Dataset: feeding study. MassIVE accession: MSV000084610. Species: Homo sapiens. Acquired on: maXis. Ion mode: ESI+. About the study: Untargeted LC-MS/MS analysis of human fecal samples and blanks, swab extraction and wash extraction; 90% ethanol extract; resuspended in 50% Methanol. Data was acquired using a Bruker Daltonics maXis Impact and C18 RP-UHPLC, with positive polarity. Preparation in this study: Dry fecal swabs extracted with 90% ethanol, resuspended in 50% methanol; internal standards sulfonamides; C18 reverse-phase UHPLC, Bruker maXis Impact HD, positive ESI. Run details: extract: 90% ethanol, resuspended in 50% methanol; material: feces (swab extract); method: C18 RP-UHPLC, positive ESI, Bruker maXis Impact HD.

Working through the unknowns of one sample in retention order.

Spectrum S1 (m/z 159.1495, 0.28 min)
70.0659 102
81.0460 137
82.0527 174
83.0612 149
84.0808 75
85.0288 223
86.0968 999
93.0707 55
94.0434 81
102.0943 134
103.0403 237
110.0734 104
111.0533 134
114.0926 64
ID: Ion C8H19N2O+, likely [M+H]+ of C8H18N2O; structure open.
Peak assignments: 114.0926 = C6H12NO+ (C2H7N lost) | 86.0968 = C5H12N+ (C3H7NO lost) | 84.0808 = C5H10N+ (C3H9NO lost) | 83.0612 = C4H7N2+ (C4H12O lost) | 70.0659 = C4H8N+ (C4H11NO lost)

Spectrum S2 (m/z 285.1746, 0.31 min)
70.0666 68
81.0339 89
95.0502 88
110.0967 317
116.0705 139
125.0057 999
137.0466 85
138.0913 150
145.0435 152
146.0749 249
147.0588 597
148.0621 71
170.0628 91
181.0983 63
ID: [M+H]+ of C13H24N4OS; best candidate, uncertain: CN=C(NC)NCCSCc1ccc(CN(C)C)o1.
Possible structures for C13H24N4OS [M+H]+ (probability): 69% CN=C(NC)NCCSCc1ccc(CN(C)C)o1 | 31% not listed
Peak assignments: 147.0588 = C5H11N2OS+ (C8H14N2 lost) | 146.0749 = C5H12N3S+ (C8H13NO lost) | 145.0435 = C5H9N2OS+ (C8H16N2 lost) | 138.0913 = C8H12NO+ (C5H13N3S lost) | 125.0057 = C6H5OS+ (C7H20N4 lost) | 110.0967 = C7H12N+ (C6H13N3OS lost) | 95.0502 = C6H7O+ (C7H18N4S lost) | 81.0339 = C5H5O+ | 70.0666 = C4H8N+

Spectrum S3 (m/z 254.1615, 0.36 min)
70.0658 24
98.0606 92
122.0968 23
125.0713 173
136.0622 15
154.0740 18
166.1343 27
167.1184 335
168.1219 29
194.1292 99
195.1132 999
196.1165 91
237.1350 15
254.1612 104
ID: Tentatively Verpacamide A, NC(N)=NCCCC1NC(=O)C2CCCN2C1=O or a related isomer (C11H19N5O2, [M+H]+). Likely class: Carboxylic acids and derivatives.
Possible structures for C11H19N5O2 [M+H]+ (probability): 59% Verpacamide A, NC(N)=NCCCC1NC(=O)C2CCCN2C1=O | 41% not listed
Peak assignments: 254.1612 = C11H20N5O2+ (precursor) | 195.1132 = C10H15N2O2+ (CH5N3 lost) | 194.1292 = C10H16N3O+ (CH4N2O lost) | 167.1184 = C9H15N2O+ (C2H5N3O lost) | 125.0713 = C6H9N2O+ (C5H11N3O lost) | 98.0606 = C5H8NO+ (C6H12N4O lost)

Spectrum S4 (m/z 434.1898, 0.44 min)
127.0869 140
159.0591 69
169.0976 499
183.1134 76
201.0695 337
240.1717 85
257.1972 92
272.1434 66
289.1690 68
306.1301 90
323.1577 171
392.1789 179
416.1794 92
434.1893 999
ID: Ion C17H32N5O4S2+, likely [M+H]+ of C17H31N5O4S2; structure open. Likely class: Carboxylic acids and derivatives.
Peak assignments: 434.1893 = C17H32N5O4S2+ (precursor) | 416.1794 = C17H30N5O3S2+ (H2O lost) | 392.1789 = C15H30N5O3S2+ (C2H2O lost) | 323.1577 = C12H27N4O2S2+ (C5H5NO2 lost) | 272.1434 = C12H22N3O2S+ (C5H10N2O2S lost) | 257.1972 = C12H25N4O2+ (C5H7NO2S2 lost) | 240.1717 = C12H22N3O2+ (C5H10N2O2S2 lost) | 183.1134 = C9H15N2O2+ | 169.0976 = C8H13N2O2+ | 159.0591 = C6H11N2OS+ | 127.0869 = C6H11N2O+

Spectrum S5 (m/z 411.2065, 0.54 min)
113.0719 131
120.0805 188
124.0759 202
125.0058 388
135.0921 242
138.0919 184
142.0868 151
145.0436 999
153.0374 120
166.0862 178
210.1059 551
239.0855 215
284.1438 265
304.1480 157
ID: Small ions: 113.0719 C5H9N2O+. Formula: undetermined. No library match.

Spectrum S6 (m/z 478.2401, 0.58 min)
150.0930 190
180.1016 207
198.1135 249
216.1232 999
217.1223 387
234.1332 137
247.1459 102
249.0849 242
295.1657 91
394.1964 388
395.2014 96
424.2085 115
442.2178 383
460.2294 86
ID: Ion C20H36N3O10+, likely [M+H]+ of C20H35N3O10; structure open.
Peak assignments: 460.2294 = C20H34N3O9+ (H2O lost) | 442.2178 = C20H32N3O8+ (2 H2O lost) | 424.2085 = C20H30N3O7+ (3 H2O lost) | 394.1964 = C19H28N3O6+ (CH8O4 lost) | 295.1657 = C15H23N2O4+ (C5H13NO6 lost) | 247.1459 = C14H19N2O2+ | 234.1332 = C10H20NO5+ | 217.1223 = C14H17O2+ | 216.1232 = C10H18NO4+ | 198.1135 = C10H16NO3+ | 180.1016 = C10H14NO2+ | 150.0930 = C9H12NO+

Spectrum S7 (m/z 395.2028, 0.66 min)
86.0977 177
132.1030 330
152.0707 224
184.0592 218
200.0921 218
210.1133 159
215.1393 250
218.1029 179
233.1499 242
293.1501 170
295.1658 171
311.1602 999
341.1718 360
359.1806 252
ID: Ion C16H31N2O9+, likely [M+H]+ of C16H30N2O9; structure open. Likely class: Carboxylic acids and derivatives.
Peak assignments: 359.1806 = C16H27N2O7+ (2 H2O lost) | 341.1718 = C16H25N2O6+ (3 H2O lost) | 311.1602 = C15H23N2O5+ (CH8O4 lost) | 295.1658 = C15H23N2O4+ (CH8O5 lost) | 293.1501 = C15H21N2O4+ (CH10O5 lost) | 233.1499 = C10H21N2O4+ (C6H10O5 lost) | 218.1029 = C9H16NO5+ (C7H15NO4 lost) | 215.1393 = C10H19N2O3+ (C6H12O6 lost) | 210.1133 = C11H16NO3+ (C5H15NO6 lost) | 200.0921 = C9H14NO4+ (C7H17NO5 lost) | 152.0707 = C8H10NO2+ | 132.1030 = C6H14NO2+ | 86.0977 = C5H12N+

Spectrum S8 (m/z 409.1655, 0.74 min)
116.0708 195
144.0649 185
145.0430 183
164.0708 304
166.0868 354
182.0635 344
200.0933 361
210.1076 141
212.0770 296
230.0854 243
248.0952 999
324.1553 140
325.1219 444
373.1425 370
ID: Mass differences fit 2 H2O to 373.1425. Small ions: 116.0708 C5H10NO2+. Formula candidates: C16H29N2O8S+, score 0.39. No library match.

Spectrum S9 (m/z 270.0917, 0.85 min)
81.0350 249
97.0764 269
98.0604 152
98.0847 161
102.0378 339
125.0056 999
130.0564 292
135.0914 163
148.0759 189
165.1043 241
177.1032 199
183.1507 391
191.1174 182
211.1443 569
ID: Ion formula probably C11H16N3O3S+.
Peak assignments: 191.1174 = C11H15N2O+ (HNO2S lost) | 177.1032 = C10H13N2O+ (CH3NO2S lost) | 165.1043 = C9H13N2O+ (C2H3NO2S lost) | 148.0759 = C9H10NO+ (C2H6N2O2S lost) | 135.0914 = C8H11N2+ (C3H5NO3S lost) | 125.0056 = C6H5OS+ (C5H11N3O2 lost) | 102.0378 = C4H8NS+ (C7H8N2O3 lost) | 98.0604 = C5H8NO+ (C6H8N2O2S lost) | 97.0764 = C5H9N2+ (C6H7NO3S lost) | 81.0350 = C5H5O+ (C6H11N3O2S lost)

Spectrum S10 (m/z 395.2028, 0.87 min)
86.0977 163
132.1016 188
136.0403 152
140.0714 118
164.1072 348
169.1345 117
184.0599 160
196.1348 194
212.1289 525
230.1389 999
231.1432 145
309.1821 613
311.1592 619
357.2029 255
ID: Ion C16H31N2O9+, likely [M+H]+ of C16H30N2O9; structure open. This scan alone may not settle the call.
Peak assignments: 311.1592 = C15H23N2O5+ (CH8O4 lost) | 230.1389 = C11H20NO4+ (C5H11NO5 lost) | 212.1289 = C11H18NO3+ (C5H13NO6 lost) | 196.1348 = C11H18NO2+ (C5H13NO7 lost) | 184.0599 = C8H10NO4+ | 169.1345 = C9H17N2O+ | 164.1072 = C10H14NO+ | 140.0714 = C7H10NO2+ | 136.0403 = C7H6NO2+ | 132.1016 = C6H14NO2+ | 86.0977 = C5H12N+

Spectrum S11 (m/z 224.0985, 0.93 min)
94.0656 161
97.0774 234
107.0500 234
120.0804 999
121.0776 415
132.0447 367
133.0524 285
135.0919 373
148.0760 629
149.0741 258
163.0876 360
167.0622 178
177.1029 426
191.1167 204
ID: Small ions: 97.0774 C5H9N2+. Formula: undetermined. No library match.

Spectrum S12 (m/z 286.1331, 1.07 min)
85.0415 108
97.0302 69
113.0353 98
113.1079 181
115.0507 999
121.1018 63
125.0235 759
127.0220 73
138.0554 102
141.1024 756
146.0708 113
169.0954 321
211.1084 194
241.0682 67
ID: Small ions: 121.1018 C9H13+, 113.1079 C6H13N2+, 97.0302 C5H5O2+. Formula candidates: C11H20N5O2S+, score 0.17. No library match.

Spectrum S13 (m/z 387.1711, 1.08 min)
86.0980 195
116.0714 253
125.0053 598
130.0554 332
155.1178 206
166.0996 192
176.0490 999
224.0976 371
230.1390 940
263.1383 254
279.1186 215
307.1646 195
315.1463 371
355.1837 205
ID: Small ions: 116.0714 C5H10NO2+, 86.0980 C5H12N+. Possible markers: 86.0980 (leucine or isoleucine immonium). Formula: undetermined. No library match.

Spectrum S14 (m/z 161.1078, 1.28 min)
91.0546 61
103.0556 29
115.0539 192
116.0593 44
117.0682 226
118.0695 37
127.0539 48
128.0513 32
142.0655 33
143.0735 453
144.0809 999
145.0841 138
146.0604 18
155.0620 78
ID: Likely Tryptamine, NCCc1c[nH]c2ccccc12 (C10H12N2, [M+H]+). Likely class: Indoles and derivatives.
Possible structures for C10H12N2 [M+H]+ (probability): 83% Tryptamine, NCCc1c[nH]c2ccccc12 | 17% not listed
Peak assignments: 144.0809 = C10H10N+ (NH3 lost) | 115.0539 = C9H7+ (CH6N2 lost) | 91.0546 = C7H7+ (C3H6N2 lost)

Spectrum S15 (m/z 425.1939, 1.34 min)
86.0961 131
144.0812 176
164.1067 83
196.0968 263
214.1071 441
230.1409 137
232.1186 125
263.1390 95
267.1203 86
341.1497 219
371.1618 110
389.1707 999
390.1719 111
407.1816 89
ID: Ion formula probably C20H29N2O8+.
Possible structures for C20H28N2O8 [M+H]+ (probability): 9% O=C(O)C(Cc1ccccc1)NC(=O)C1CCCN1CC1(O)OC(CO)C(O)C1O (in silico) | 4% O=C(O)C(Cc1ccccc1)NC(=O)C1CCCN1CC(=O)C(O)C(O)C(O)CO (in silico) | 87% not listed
Peak assignments: 407.1816 = C20H27N2O7+ (H2O lost) | 389.1707 = C20H25N2O6+ (2 H2O lost) | 371.1618 = C20H23N2O5+ (3 H2O lost) | 341.1497 = C19H21N2O4+ (CH8O4 lost) | 267.1203 = C9H19N2O7+ (C11H10O lost) | 263.1390 = C14H19N2O3+ (C6H10O5 lost) | 232.1186 = C10H18NO5+ (C10H11NO3 lost) | 230.1409 = C11H20NO4+ (C9H9NO4 lost) | 214.1071 = C10H16NO4+ | 196.0968 = C10H14NO3+ | 164.1067 = C10H14NO+ | 144.0812 = C10H10N+ | 86.0961 = C5H12N+

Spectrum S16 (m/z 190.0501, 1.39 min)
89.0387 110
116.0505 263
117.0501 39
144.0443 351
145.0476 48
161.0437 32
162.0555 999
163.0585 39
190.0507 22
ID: Likely Kynurenic acid, O=C(O)c1cc(=O)c2ccccc2[nH]1 (C10H7NO3, [M+H]+). Likely class: Quinolines and derivatives.
Possible structures for C10H7NO3 [M+H]+ (probability): 79% Kynurenic acid, O=C(O)c1cc(=O)c2ccccc2[nH]1 | 5% 8-hydroxy-2-quinolinecarboxylic acid, O=C(O)c1ccc2cccc(O)c2n1 | 16% not listed
Peak assignments: 190.0507 = C10H8NO3+ (precursor) | 162.0555 = C9H8NO2+ (CO lost) | 144.0443 = C9H6NO+ (CH2O2 lost) | 116.0505 = C8H6N+ (C2H2O3 lost) | 89.0387 = C7H5+ (C3H3NO3 lost)

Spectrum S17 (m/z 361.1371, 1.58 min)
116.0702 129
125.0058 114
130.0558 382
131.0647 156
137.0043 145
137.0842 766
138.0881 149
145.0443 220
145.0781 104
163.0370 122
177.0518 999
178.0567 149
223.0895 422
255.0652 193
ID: Small ions: 116.0702 C5H10NO2+. Formula: undetermined. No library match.

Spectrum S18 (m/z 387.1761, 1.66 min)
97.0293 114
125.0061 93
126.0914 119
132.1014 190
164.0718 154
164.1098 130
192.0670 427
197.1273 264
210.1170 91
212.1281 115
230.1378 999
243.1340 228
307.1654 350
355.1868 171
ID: Formula: undetermined. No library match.

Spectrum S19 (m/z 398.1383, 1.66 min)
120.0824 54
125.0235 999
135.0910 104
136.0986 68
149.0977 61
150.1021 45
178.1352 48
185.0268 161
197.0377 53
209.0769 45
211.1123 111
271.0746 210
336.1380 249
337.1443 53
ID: Small ions: 149.0977 C10H13O+. Formula candidates: C17H24N3O6S+, score 0.28. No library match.

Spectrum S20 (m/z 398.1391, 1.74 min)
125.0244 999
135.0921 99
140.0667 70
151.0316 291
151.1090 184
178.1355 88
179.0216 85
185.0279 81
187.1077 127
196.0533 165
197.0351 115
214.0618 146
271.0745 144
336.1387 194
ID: Formula candidates: C17H24N3O6S+, score 0.22. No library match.

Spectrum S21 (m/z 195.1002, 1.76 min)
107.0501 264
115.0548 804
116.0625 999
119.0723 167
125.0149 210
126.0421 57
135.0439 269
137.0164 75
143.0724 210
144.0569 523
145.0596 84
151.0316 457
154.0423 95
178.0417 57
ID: Formula candidates: C11H15O3+, score 0.20. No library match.

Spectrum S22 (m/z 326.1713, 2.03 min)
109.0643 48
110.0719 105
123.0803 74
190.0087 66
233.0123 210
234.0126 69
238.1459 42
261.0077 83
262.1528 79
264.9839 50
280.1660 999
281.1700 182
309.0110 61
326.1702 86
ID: Ion formula probably C15H24N3O5+.
Possible structures for C15H23N3O5 [M+H]+ (probability): 20% O=C(O)CCCCCCCC(=O)NC(Cc1cnc[nH]1)C(=O)O (in silico) | 80% not listed
Peak assignments: 326.1702 = C15H24N3O5+ (precursor) | 280.1660 = C14H22N3O3+ (CH2O2 lost) | 238.1459 = C13H20NO3+ (C2H4N2O2 lost) | 110.0719 = C5H8N3+ | 109.0643 = C7H9O+

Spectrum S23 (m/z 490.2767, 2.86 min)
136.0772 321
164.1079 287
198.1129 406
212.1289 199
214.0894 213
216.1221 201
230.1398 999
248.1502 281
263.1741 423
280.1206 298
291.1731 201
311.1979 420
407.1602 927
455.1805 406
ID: Small ions: 136.0772 C8H10NO+. Possible markers: 136.0772 (tyrosine immonium). Formula: undetermined. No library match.

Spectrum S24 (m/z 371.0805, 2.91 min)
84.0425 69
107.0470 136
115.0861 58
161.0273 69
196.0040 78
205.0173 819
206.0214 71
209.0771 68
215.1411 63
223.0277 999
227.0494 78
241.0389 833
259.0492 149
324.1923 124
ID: Likely metal adduct ion.

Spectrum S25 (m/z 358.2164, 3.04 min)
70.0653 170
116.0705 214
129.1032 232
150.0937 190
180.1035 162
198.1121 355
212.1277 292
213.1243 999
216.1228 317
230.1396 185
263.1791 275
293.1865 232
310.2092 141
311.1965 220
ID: Small ions: 116.0705 C5H10NO2+, 70.0653 C4H8N+. Possible markers: 70.0653 (proline immonium). Formula: undetermined. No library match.

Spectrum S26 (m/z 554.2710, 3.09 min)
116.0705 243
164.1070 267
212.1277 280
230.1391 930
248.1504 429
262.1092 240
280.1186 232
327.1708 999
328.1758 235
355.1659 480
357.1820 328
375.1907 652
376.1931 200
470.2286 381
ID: Small ions: 116.0705 C5H10NO2+. Formula: undetermined. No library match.

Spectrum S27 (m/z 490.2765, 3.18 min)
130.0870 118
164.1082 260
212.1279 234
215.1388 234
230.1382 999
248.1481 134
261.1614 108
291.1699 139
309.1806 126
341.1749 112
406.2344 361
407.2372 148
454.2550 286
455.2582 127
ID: Ion C22H40N3O9+, likely [M+H]+ of C22H39N3O9; structure open. Likely class: Carboxylic acids and derivatives.
Peak assignments: 454.2550 = C22H36N3O7+ (2 H2O lost) | 406.2344 = C21H32N3O5+ (CH8O4 lost) | 309.1806 = C16H25N2O4+ (C6H15NO5 lost) | 261.1614 = C15H21N2O2+ | 248.1481 = C11H22NO5+ | 230.1382 = C11H20NO4+ | 215.1388 = C10H19N2O3+ | 212.1279 = C11H18NO3+ | 164.1082 = C10H14NO+ | 130.0870 = C6H12NO2+

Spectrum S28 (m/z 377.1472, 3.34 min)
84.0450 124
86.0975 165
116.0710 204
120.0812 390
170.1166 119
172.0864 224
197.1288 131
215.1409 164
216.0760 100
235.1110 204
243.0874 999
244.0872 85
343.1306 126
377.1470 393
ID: Likely Riboflavin, Cc1cc2nc3c(=O)[nH]c(=O)nc-3n(CC(O)C(O)C(O)CO)c2cc1C (C17H20N4O6, [M+H]+). Likely class: Pteridines and derivatives.
Possible structures for C17H20N4O6 [M+H]+ (probability): 74% Riboflavin, Cc1cc2nc3c(=O)[nH]c(=O)nc-3n(CC(O)C(O)C(O)CO)c2cc1C | 7% Cc1cc2nc3[nH]c(=O)n(CC(O)C(O)C(O)CO)c(=O)c3nc2cc1C | 6% Cc1cc2nc(-c3nnco3)c(=O)n(CC(O)C(O)C(O)CO)c2cc1C | 5% Cc1cccc2c1nc1c(=O)n(C)c(=O)nc-1n2CC(O)C(O)C(O)CO | 8% not listed
Peak assignments: 377.1470 = C17H21N4O6+ (precursor) | 244.0872 = C16H10N3+ (CH11NO6 lost) | 216.0760 = C11H10N3O2+ (C6H11NO4 lost) | 197.1288 = C10H17N2O2+ (C7H4N2O4 lost) | 172.0864 = C10H10N3+ | 120.0812 = C8H10N+ | 116.0710 = C5H10NO2+ | 86.0975 = C5H12N+ | 84.0450 = C4H6NO+

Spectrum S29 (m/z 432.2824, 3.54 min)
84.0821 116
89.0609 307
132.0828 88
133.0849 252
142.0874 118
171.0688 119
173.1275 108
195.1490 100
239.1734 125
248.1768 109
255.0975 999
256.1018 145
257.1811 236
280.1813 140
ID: The ion is C18H42NO10+. This scan alone may not settle the call. Much of the strong signal is not assigned to this ion.
